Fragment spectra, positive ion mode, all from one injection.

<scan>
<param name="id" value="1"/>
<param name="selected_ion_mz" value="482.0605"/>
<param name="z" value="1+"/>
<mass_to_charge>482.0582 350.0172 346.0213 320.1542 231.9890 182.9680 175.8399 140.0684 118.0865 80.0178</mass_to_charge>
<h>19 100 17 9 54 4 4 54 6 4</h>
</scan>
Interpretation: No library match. Formula: undetermined. Losses from the precursor: C5H8O4 to 350.0172. Fragments with one fitting formula: 118.0865 C5H12NO2+. Retention 1.9 min.

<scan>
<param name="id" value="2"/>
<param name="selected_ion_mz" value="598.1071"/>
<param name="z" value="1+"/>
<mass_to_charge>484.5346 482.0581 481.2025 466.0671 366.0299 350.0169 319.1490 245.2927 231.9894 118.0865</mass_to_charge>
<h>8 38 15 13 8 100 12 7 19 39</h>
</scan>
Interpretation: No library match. Formula: undetermined. Losses from the precursor: C5H8O4 to 466.0671. Fragments with one fitting formula: 118.0865 C5H12NO2+. Retention 1.9 min.

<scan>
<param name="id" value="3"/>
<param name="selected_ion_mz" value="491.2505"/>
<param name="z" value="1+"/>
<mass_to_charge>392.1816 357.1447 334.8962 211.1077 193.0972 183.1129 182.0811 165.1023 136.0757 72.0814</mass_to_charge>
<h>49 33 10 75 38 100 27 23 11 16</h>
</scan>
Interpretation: C24H35N4O7+; most likely C24H34N4O7 as [M+H]+. No structure assigned. Retention 3.6 min.
Assigned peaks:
  72.0814 C4H10N+
  136.0757 C8H10NO+
  165.1023 C9H13N2O+
  182.0811 C9H12NO3+
  183.1129 C9H15N2O2+
  193.0972 C10H13N2O2+
  211.1077 C10H15N2O3+
  357.1447 C19H21N2O5+
  392.1816 C19H26N3O6+

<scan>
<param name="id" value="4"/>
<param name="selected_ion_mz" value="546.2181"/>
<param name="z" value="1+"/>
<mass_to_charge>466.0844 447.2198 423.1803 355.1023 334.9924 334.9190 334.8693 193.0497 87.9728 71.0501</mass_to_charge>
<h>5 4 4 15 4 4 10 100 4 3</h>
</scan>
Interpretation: Tentative composition C24H36NO13+. Retention 3.6 min.
Assigned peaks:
  193.0497 C10H9O4+
  355.1023 C16H19O9+

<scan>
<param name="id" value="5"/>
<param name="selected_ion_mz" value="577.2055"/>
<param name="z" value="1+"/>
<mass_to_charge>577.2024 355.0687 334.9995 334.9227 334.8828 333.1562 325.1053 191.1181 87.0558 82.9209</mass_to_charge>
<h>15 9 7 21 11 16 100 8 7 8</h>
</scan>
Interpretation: C30H34NaO10+; most likely C30H34O10 as [M+Na]+. No structure assigned. This scan alone may not settle the call. Retention 4.8 min.
Candidates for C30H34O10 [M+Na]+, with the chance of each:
  0.10 COC1=CC2(C=CC1=O)C(CO)C(c1ccc(O)c(OC)c1)OC2C(CO)Oc1ccc(C=CCO)cc1OC
  0.90 something else
Assigned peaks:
  325.1053 C17H18NaO5+
  333.1562 C15H25O8+
  577.2024 C30H34NaO10+ (precursor)

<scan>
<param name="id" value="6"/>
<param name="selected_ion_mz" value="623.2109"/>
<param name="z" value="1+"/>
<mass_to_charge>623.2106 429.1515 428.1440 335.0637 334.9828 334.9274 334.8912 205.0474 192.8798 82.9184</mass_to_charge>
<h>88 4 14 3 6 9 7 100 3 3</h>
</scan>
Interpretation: Tentative composition C31H36NaO12+. This ion alone may not settle the call. Retention 5.1 min.
Assigned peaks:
  205.0474 C9H10NaO4+
  428.1440 C21H25NaO8+•
  429.1515 C21H26NaO8+
  623.2106 C31H36NaO12+ (precursor)

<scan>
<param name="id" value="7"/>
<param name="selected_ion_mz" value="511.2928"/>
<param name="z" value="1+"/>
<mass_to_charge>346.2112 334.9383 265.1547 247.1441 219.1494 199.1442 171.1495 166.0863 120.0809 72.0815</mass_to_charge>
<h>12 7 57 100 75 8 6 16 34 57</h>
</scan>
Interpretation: Likely Bilaid A, CC(C)C(NC(=O)C(N)Cc1ccccc1)C(=O)NC(C(=O)NC(Cc1ccccc1)C(=O)O)C(C)C or a close isomer (C28H38N4O5, [M+H]+). Retention 5.7 min.
Candidates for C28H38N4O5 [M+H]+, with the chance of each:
  0.72 Bilaid A, CC(C)C(NC(=O)C(N)Cc1ccccc1)C(=O)NC(C(=O)NC(Cc1ccccc1)C(=O)O)C(C)C
  0.28 something else
Assigned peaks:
  72.0815 C4H10N+
  120.0809 C8H10N+
  166.0863 C9H12NO2+
  171.1495 C9H19N2O+
  199.1442 C10H19N2O2+
  219.1494 C13H19N2O+
  247.1441 C14H19N2O2+
  265.1547 C14H21N2O3+
  346.2112 C19H28N3O3+

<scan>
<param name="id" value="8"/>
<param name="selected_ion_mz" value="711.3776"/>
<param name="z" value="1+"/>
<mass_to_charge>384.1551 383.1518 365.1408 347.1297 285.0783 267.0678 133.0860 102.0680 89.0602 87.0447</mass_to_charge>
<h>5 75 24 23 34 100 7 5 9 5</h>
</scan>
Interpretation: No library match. Formula: undetermined. Fragments with one fitting formula: 133.0860 C6H13O3+, 89.0602 C4H9O2+. Retention 6.1 min.

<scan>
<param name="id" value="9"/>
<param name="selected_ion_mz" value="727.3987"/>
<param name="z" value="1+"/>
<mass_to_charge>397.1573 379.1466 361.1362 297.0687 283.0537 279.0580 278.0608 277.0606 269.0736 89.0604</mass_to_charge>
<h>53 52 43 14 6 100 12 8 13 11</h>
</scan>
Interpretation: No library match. Formula: undetermined. Fragments with one fitting formula: 89.0604 C4H9O2+. Retention 6.3 min.

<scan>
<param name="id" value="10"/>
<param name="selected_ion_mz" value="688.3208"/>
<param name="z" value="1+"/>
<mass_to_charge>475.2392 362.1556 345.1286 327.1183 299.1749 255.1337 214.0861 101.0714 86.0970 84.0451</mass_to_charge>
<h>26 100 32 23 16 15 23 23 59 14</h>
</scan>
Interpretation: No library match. Formula: undetermined. Fragments with one fitting formula: 101.0714 C4H9N2O+, 86.0970 C5H12N+, 84.0451 C4H6NO+. Retention 6.4 min.

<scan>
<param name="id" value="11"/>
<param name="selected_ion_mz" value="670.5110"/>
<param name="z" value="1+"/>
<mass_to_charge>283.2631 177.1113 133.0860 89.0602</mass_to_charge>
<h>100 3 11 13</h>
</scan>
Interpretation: [M+NH4]+ of C34H68O11; a weak lead is CCCCCCCCCCCCCCCC(=O)OCCOCCOCCOCCOCCOCCOCCOCCOCCO or something close to it. Retention 7.5 min.
Candidates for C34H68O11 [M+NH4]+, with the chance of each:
  0.51 CCCCCCCCCCCCCCCC(=O)OCCOCCOCCOCCOCCOCCOCCOCCOCCO
  0.49 something else
Assigned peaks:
  89.0602 C4H9O2+
  133.0860 C6H13O3+
  283.2631 C18H35O2+

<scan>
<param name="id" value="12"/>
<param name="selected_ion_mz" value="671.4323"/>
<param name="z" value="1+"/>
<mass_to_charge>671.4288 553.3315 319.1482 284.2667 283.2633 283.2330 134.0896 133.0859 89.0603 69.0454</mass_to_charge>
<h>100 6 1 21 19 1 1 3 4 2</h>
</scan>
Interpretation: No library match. Formula: undetermined. Fragments with one fitting formula: 89.0603 C4H9O2+, 69.0454 C3H5N2+. Retention 7.5 min.

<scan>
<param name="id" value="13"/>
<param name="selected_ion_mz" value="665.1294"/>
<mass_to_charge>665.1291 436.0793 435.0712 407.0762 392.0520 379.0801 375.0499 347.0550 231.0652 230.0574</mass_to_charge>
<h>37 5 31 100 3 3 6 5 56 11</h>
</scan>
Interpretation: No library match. Candidate ion formulas, none certain: C36H25O13+ 0.41. Retention 7.5 min.

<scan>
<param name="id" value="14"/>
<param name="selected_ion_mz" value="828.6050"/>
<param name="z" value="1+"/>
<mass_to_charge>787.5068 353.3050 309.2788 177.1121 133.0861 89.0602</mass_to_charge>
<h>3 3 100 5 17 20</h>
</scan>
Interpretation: [M+NH4]+ of C42H82O14; a weak lead is CCCCCCCCC=CCCCCCCCC(=O)OCCOCCOCCOCCOCCOCCOCCOCCOCCOCCOCCOCCO or something close to it. Retention 7.5 min.
Candidates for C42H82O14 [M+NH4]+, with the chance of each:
  0.67 CCCCCCCCC=CCCCCCCCC(=O)OCCOCCOCCOCCOCCOCCOCCOCCOCCOCCOCCOCCO
  0.33 something else
Assigned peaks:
  89.0602 C4H9O2+
  133.0861 C6H13O3+
  177.1121 C8H17O4+
  309.2788 C20H37O2+

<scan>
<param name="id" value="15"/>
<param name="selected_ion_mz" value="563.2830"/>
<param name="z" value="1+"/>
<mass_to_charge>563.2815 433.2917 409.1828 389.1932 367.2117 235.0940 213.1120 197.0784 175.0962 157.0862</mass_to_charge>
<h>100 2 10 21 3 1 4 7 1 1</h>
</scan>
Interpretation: Tentative composition C28H44NaO10+. Retention 7.6 min.
Assigned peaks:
  157.0862 C8H13O3+
  175.0962 C8H15O4+
  197.0784 C8H14NaO4+
  213.1120 C11H17O4+
  235.0940 C11H16NaO4+
  367.2117 C20H31O6+
  389.1932 C20H30NaO6+
  409.1828 C19H30NaO8+
  433.2917 C24H42NaO5+
  563.2815 C28H44NaO10+ (precursor)

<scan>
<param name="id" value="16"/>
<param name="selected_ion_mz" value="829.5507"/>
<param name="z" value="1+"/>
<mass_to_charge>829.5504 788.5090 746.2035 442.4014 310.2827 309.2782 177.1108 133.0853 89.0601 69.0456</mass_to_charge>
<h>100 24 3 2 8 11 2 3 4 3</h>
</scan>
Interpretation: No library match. Formula: undetermined. Fragments with one fitting formula: 89.0601 C4H9O2+, 69.0456 C3H5N2+. Retention 7.6 min.

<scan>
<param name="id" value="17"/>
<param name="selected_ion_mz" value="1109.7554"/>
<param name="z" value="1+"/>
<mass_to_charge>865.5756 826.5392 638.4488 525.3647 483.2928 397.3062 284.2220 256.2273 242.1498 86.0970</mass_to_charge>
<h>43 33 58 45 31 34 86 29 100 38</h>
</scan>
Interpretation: [M+H]+ of C55H100N10O13; a weak lead is Cichofactin A, CCCCCCCC(O)CC(=O)NC(CC(C)C)C(=O)NC(CC(C)C)C(=O)NC(CCC(N)=O)C(=O)NC(CC(C)C)C(=O)NC(CCC(N)=O)C(=O)NC(C(=O)NC(CC(C)C)C(=O)NC(CC(C)C)C(=O)O)C(C)C or something close to it. Likely class: Carboxylic acids and derivatives. Retention 7.7 min.
Candidates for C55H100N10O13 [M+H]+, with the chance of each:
  0.41 Cichofactin A, CCCCCCCC(O)CC(=O)NC(CC(C)C)C(=O)NC(CC(C)C)C(=O)NC(CCC(N)=O)C(=O)NC(CC(C)C)C(=O)NC(CCC(N)=O)C(=O)NC(C(=O)NC(CC(C)C)C(=O)NC(CC(C)C)C(=O)O)C(C)C
  0.03 CCCCCCCCC(O)C(=O)NC(CC(C)C)C(=O)NC(CC(C)C)C(=O)NC(CCC(N)=O)C(=O)NC(CC(C)C)C(=O)NC(CCC(N)=O)C(=O)NC(C(=O)NC(CC(C)C)C(=O)NC(CC(C)C)C(=O)O)C(C)C (in silico)
  0.56 something else
Assigned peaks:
  86.0970 C5H12N+
  242.1498 C11H20N3O3+
  256.2273 C15H30NO2+
  284.2220 C16H30NO3+

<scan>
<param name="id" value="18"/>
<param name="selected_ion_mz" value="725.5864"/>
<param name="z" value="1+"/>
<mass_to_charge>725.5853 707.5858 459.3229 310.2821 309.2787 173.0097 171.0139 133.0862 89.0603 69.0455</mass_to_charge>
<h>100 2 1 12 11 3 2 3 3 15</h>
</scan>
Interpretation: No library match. Formula: undetermined. Fragments with one fitting formula: 133.0862 C6H13O3+, 89.0603 C4H9O2+, 69.0455 C3H5N2+. Retention 7.8 min.

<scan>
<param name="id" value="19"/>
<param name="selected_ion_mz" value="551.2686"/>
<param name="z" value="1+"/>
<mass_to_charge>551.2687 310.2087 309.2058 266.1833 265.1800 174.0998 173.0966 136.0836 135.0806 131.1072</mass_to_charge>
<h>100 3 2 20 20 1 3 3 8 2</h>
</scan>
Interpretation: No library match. Formula: undetermined. Fragments with one fitting formula: 135.0806 C9H11O+, 131.1072 C7H15O2+. Retention 8.4 min.

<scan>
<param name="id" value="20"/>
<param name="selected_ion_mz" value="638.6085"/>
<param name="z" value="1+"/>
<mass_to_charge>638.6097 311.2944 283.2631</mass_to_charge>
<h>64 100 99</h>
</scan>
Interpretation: Tentative composition C40H80NO4+. Retention 8.4 min.
Assigned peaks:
  283.2631 C18H35O2+
  311.2944 C20H39O2+
  638.6097 C40H80NO4+ (precursor)

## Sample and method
Species: Althaea officinalis
MS platform: Orbitrap Fusion
Material: flower
Setting: botanical garden, adult live plants
Data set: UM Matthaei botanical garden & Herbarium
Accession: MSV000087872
